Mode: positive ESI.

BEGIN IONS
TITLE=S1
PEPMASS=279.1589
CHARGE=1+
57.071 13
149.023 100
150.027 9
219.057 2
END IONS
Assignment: C16H23O4+; most likely C16H22O4 as [M+H]+. No structure assigned. Likely class: Benzene and substituted derivatives. Confidence 1.00. Eluted at 0.2 min.
Candidates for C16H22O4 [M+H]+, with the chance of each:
Dibutyl phthalate, CCCCOC(=O)c1ccccc1C(=O)OCCCC, p=0.30
Diisobutyl phthalate, CC(C)COC(=O)c1ccccc1C(=O)OCC(C)C, p=0.11
not listed, p=0.59
Peak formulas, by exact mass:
149.023: C8H5O3+
57.071: C4H9+

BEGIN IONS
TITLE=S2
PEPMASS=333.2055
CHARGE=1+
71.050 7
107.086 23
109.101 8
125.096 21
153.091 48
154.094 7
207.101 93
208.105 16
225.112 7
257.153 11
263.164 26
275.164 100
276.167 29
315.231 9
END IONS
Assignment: [M+H]+ of C20H28O4; a weak lead is Cannabichromanon, CCCCCc1cc(O)c2c(c1)OC(C)(C)C(CCC(C)=O)C2=O or something close to it. Likely class: Benzopyrans. Confidence 0.52. Eluted at 0.3 min.
Candidates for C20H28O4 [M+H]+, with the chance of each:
Cannabichromanon, CCCCCc1cc(O)c2c(c1)OC(C)(C)C(CCC(C)=O)C2=O, p=0.47
not listed, p=0.53
Peak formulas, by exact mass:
275.164: C17H23O3+ (C3H6O lost)
263.164: C16H23O3+ (C4H6O lost)
257.153: C17H21O2+ (C3H8O2 lost)
225.112: C12H17O4+
207.101: C12H15O3+
153.091: C9H13O2+
125.096: C8H13O+
109.101: C8H13+
107.086: C8H11+
71.050: C4H7O+

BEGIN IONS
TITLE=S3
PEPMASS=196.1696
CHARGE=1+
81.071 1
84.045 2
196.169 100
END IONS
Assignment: The ion is C12H22NO+. Confidence 0.99. Eluted at 0.5 min.
Candidates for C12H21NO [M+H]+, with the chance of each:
N-prop-2-ynylnonanamide, C#CCNC(=O)CCCCCCCC, p=0.07
CCCCCC=CCC1CCC(=O)N1 (in silico), p=0.03
not listed, p=0.90
Peak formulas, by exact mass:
196.169: precursor
84.045: C4H6NO+
81.071: C6H9+

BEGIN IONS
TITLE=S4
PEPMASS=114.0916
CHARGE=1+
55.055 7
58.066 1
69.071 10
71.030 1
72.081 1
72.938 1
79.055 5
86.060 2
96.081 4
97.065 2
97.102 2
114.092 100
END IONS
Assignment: Likely Caprolactam, OC1=NCCCCC1 or a close isomer (C6H11NO, [M+H]+). Confidence 0.72. Eluted at 0.5 min.
Candidates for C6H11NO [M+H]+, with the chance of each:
Caprolactam, OC1=NCCCCC1, p=0.35
Cyclohexanone oxime, ON=C1CCCCC1, p=0.07
not listed, p=0.58
Peak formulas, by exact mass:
114.092: precursor
97.065: C6H9O+ (NH3 lost)
96.081: C6H10N+ (H2O lost)
86.060: C4H8NO+ (C2H4 lost)
79.055: C6H7+ (H2O + NH3 lost)
72.081: C4H10N+ (C2H2O lost)
69.071: C5H9+ (CH3NO lost)
58.066: C3H8N+ (C3H4O lost)
55.055: C4H7+ (C2H5NO lost)

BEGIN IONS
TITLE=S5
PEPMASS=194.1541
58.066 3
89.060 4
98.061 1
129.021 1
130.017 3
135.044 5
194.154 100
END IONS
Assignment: Best ion formula, uncertain: C12H20NO+. This spectrum alone may not be enough to confirm it. Eluted at 0.5 min.

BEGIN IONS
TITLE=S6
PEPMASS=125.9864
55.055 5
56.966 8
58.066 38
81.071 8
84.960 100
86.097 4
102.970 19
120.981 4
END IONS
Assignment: Reads as calcium adduct ion (CaC3H4NO2+). Confidence 0.65. Eluted at 0.5 min.

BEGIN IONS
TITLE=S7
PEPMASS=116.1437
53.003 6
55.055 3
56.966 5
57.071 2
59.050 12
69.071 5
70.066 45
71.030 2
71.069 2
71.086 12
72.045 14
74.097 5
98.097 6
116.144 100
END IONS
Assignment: Best ion formula, uncertain: C7H18N+. This spectrum alone may not be enough to confirm it. Eluted at 0.6 min.

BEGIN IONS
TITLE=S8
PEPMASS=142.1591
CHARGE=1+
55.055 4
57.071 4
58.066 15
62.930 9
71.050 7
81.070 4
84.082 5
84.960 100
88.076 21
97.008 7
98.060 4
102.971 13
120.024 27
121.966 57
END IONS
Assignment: The ion is C9H20N+. This scan alone may not settle the call. Some main peaks are unassigned, so the spectrum may be mixed. Eluted at 0.6 min.

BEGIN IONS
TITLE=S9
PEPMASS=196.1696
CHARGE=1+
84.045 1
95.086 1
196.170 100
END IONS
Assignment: The ion is C12H22NO+. Confidence 0.99. Eluted at 0.7 min.
Peak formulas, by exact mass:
196.170: precursor
95.086: C7H11+
84.045: C4H6NO+

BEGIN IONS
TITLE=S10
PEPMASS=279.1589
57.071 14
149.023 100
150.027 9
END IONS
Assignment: C16H23O4+; most likely C16H22O4 as [M+H]+. No structure assigned. Likely class: Benzene and substituted derivatives. Confidence 1.00. Eluted at 0.7 min.
Candidates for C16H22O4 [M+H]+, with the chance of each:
Dibutyl phthalate, CCCCOC(=O)c1ccccc1C(=O)OCCCC, p=0.30
Diisobutyl phthalate, CC(C)COC(=O)c1ccccc1C(=O)OCC(C)C, p=0.11
not listed, p=0.59
Peak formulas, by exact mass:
149.023: C8H5O3+
57.071: C4H9+

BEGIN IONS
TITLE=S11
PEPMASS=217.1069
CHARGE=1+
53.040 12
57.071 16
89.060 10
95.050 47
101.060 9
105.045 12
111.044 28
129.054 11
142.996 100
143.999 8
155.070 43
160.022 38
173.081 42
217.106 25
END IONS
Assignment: Best ion formula, uncertain: C10H17O5+. Confidence 0.52. Eluted at 0.7 min.
Peak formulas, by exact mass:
217.106: precursor
173.081: C8H13O4+ (C2H4O lost)
155.070: C8H11O3+ (C2H6O2 lost)
129.054: C6H9O3+ (C4H8O2 lost)
111.044: C6H7O2+
101.060: C5H9O2+
95.050: C6H7O+
89.060: C4H9O2+
57.071: C4H9+
53.040: C4H5+

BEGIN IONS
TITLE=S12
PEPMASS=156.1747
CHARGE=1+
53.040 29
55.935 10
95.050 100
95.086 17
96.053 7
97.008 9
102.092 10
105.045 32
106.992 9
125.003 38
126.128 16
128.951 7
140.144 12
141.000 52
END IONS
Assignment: C10H22N+; most likely C10H18 as [M+NH4]+. No structure assigned. Some main peaks are unassigned, so the spectrum may be mixed. Eluted at 0.8 min.

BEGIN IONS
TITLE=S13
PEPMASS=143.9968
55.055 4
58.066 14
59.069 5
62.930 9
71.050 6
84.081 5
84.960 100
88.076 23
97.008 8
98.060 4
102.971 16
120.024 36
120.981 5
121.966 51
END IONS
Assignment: Reads as inorganic or metal-containing ion. This scan alone may not settle the call. Confidence 0.78. Eluted at 0.8 min.

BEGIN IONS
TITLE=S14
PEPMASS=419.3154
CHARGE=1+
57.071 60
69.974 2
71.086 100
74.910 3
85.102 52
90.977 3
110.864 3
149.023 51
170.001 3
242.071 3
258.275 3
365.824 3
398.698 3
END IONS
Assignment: C26H43O4+; most likely C26H42O4 as [M+H]+. No structure assigned. Likely class: Benzene and substituted derivatives. Confidence 0.96. Eluted at 0.8 min.
Candidates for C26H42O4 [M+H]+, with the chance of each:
Diisononyl phthalate, CC(C)CCCCCCOC(=O)c1ccccc1C(=O)OCCCCCCC(C)C, p=0.30
Bis(3,5,5-trimethylhexyl) phthalate, CC(CCOC(=O)c1ccccc1C(=O)OCCC(C)CC(C)(C)C)CC(C)(C)C, p=0.05
bis(2,4-dimethylheptyl) benzene-1,2-dicarboxylate, CCCC(C)CC(C)COC(=O)c1ccccc1C(=O)OCC(C)CC(C)CCC, p=0.03
not listed, p=0.62
Peak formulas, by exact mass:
149.023: C8H5O3+
85.102: C6H13+
71.086: C5H11+
57.071: C4H9+

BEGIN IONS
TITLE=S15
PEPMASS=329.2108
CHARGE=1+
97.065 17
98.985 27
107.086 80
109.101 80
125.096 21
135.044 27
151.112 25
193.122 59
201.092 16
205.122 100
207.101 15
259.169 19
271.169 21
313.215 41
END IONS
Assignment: C21H29O3+; most likely C21H28O3 as [M+H]+. No structure assigned. Confidence 0.75. Eluted at 0.9 min.
Peak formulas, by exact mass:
271.169: C18H23O2+ (C3H6O lost)
259.169: C17H23O2+ (C4H6O lost)
207.101: C12H15O3+
205.122: C13H17O2+
201.092: C13H13O2+
193.122: C12H17O2+
151.112: C10H15O+
135.044: C8H7O2+
125.096: C8H13O+
109.101: C8H13+
107.086: C8H11+
97.065: C6H9O+

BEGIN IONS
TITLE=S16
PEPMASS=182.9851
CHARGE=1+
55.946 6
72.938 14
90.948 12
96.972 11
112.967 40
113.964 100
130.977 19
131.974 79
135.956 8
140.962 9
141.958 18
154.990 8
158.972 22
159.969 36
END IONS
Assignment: Reads as inorganic or metal-containing ion. Confidence 0.80. Eluted at 0.9 min.

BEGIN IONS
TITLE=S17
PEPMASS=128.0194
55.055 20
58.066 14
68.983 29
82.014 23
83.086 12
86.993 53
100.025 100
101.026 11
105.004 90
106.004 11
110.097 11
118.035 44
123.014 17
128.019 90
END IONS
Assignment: Reads as magnesium adduct ion (MgC3H6NO3+). Confidence 0.62. Eluted at 0.9 min.

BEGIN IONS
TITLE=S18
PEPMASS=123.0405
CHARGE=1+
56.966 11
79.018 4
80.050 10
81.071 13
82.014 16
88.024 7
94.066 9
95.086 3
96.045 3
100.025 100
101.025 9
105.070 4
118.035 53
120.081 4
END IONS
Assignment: Reads as magnesium adduct ion (MgC4H7N2O+). Confidence 0.92. Eluted at 0.9 min.

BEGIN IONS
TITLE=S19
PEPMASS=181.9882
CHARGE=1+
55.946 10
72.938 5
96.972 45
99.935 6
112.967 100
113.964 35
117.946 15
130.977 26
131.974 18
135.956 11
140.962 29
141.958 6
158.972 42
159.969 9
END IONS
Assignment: Reads as inorganic or metal-containing ion. Confidence 0.80. Eluted at 0.9 min.

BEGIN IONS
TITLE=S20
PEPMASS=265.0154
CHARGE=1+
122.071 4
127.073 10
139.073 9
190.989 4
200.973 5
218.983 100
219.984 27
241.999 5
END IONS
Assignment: Reads as metal adduct ion. Confidence 0.66. Eluted at 0.9 min.

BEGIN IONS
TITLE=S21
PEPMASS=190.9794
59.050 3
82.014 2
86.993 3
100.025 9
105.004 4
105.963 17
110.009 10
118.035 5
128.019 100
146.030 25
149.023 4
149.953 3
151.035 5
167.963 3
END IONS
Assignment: Reads as inorganic or metal-containing ion. This scan alone may not settle the call. Confidence 0.78. Eluted at 0.9 min.

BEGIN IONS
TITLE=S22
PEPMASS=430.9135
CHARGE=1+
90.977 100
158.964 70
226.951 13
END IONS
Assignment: Reads as salt cluster ion (C6H6O12Na7+). Confidence 0.84. Eluted at 1.0 min.

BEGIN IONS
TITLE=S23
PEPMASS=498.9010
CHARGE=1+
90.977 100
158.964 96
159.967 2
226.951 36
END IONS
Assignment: Reads as salt cluster ion (C7H3O10F6Na6+). Confidence 0.96. Eluted at 1.0 min.

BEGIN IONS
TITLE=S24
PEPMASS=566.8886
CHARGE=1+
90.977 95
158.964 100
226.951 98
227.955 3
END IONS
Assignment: Reads as inorganic or metal-containing ion. Confidence 0.80. Eluted at 1.0 min.

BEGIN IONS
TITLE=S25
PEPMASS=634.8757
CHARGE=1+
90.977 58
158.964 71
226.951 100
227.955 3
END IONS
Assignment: Reads as inorganic or metal-containing ion. Confidence 0.80. Eluted at 1.0 min.

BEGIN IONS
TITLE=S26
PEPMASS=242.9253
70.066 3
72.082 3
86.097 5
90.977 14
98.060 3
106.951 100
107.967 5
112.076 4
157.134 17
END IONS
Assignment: Reads as inorganic or metal-containing ion. Confidence 0.80. Eluted at 1.0 min.

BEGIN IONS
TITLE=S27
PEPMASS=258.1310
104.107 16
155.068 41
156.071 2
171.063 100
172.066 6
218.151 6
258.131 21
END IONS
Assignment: Best ion formula, uncertain: C10H21NNaO5+. Confidence 0.63. Eluted at 1.0 min.
Peak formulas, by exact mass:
258.131: precursor
171.063: C6H12NaO4+ (C4H9NO lost)
155.068: C6H12NaO3+
104.107: C5H14NO+

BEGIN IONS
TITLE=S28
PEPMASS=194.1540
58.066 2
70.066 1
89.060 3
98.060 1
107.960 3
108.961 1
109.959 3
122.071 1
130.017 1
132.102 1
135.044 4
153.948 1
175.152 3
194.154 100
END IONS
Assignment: Best ion formula, uncertain: C12H20NO+. This spectrum alone may not be enough to confirm it. Eluted at 1.0 min.

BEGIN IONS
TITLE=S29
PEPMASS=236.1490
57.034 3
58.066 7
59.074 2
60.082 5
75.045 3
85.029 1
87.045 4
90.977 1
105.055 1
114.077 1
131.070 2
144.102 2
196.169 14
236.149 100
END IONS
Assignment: Best ion formula, uncertain: C10H22NO5+. This spectrum alone may not be enough to confirm it. Confidence 0.83. Eluted at 1.0 min.
Candidates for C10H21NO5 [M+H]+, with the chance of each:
C[N+](C)(C)C(CCOCC(O)CO)C(=O)[O-], p=0.53
not listed, p=0.47
Peak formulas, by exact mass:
236.149: precursor
144.102: C7H14NO2+ (C3H8O3 lost)
131.070: C6H11O3+
105.055: C4H9O3+
87.045: C4H7O2+
85.029: C4H5O2+
75.045: C3H7O2+
60.082: C3H10N+
58.066: C3H8N+
57.034: C3H5O+

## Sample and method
Species named by the depositors: Water
Sample: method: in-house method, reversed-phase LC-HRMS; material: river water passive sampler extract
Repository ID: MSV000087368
